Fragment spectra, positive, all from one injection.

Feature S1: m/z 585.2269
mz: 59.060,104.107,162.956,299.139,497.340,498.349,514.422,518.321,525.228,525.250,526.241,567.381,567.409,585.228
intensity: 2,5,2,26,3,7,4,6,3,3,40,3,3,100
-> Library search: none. No confident formula. By mass alone: 104.107 C5H14NO+, 59.060 C2H7N2+. Retention 88 s.

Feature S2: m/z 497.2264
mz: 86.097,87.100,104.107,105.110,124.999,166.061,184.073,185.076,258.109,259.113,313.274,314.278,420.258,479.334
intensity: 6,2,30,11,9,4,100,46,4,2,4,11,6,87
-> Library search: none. No confident formula. By mass alone: 104.107 C5H14NO+, 86.097 C5H12N+. Possible markers: 104.107 (choline). Retention 100 s.

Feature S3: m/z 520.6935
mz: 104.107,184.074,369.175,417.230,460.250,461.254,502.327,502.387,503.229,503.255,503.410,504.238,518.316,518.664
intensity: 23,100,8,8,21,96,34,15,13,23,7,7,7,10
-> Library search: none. No confident formula. By mass alone: 104.107 C5H14NO+. Possible markers: 104.107 (choline). Retention 105 s.

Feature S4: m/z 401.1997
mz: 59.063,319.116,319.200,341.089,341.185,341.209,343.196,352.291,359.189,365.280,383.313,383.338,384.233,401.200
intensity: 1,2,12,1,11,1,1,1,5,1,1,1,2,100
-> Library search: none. No confident formula. Mass differences fit C2H2O to 359.189. Retention 115 s.

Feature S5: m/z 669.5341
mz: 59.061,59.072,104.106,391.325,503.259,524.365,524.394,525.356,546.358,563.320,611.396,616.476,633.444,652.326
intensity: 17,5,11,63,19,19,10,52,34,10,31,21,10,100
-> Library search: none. No confident formula. By mass alone: 104.106 C5H14NO+, 59.061 C2H7N2+. Retention 139 s.

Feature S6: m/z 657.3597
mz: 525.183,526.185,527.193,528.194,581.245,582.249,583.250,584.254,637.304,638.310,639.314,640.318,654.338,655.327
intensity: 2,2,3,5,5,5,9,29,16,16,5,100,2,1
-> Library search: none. Tentative formulas, best first: C44H49O5+ (score 0.15, explains 42%). Retention 155 s.

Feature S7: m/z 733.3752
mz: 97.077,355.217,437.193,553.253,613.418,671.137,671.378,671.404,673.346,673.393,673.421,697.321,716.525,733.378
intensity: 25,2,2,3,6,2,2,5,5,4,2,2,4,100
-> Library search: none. No confident formula. By mass alone: 97.077 C5H9N2+. Retention 162 s.

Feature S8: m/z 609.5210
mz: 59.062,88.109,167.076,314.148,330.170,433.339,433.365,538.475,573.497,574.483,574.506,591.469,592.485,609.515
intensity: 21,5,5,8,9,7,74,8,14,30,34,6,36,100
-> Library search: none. No confident formula. Mass differences fit H2O + NH3 to 574.483, 2 H2O to 573.497. Retention 182 s.

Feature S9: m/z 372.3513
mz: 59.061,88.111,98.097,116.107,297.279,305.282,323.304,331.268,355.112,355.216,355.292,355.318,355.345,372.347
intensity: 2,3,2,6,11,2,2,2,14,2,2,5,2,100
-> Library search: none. No confident formula. By mass alone: 98.097 C6H12N+, 88.111 C5H14N+, 59.061 C2H7N2+. Retention 197 s.

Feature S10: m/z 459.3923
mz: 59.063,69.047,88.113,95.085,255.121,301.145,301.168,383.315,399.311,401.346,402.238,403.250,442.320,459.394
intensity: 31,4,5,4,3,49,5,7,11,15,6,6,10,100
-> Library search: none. No confident formula. By mass alone: 95.085 C7H11+, 88.113 C5H14N+. Retention 222 s.

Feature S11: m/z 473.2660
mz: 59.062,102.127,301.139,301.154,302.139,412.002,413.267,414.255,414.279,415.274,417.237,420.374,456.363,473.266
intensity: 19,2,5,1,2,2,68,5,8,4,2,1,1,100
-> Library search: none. Tentative formulas, best first: C26H37N2O6+ (score 0.15, explains 48%). Retention 243 s.

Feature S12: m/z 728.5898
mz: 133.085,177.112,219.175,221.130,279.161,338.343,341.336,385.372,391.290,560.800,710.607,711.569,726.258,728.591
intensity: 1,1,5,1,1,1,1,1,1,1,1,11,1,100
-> Ion formula probably C38H82NO11+. This spectrum alone may not be enough to confirm it. Retention 249 s.

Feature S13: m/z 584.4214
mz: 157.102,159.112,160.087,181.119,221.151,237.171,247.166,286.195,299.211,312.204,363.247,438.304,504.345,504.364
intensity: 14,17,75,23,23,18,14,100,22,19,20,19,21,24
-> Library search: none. No confident formula. Retention 256 s.

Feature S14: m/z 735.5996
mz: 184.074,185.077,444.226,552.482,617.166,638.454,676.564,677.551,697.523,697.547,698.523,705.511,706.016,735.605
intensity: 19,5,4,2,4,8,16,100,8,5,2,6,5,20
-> Ion formula probably C40H84N2O7P+. (p = 0.77). Retention 307 s.
Fragment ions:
- 184.074 C5H15NO4P+
- 676.564 C38H79NO6P+ (C2H5NO lost)
- 677.551 C38H78O7P+ (C2H6N2 lost)
- 735.605 C40H84N2O7P+ precursor

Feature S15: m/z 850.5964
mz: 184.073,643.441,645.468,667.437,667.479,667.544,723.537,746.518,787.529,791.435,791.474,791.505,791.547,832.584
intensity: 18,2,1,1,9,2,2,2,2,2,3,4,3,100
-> Probably PC 40:6;O, C48H84NO9P, as [M+H]+. (p = 0.84). Retention 318 s.
Fragment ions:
- 184.073 C5H15NO4P+
- 832.584 C48H83NO8P+ (H2O lost)

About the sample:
Source: Homo sapiens
Run details: material: plasma; method: reversed-phase LC-MS QTOF positive mode; clinical group: Pre-diabetic; neuropathy: no neuropathy
Study: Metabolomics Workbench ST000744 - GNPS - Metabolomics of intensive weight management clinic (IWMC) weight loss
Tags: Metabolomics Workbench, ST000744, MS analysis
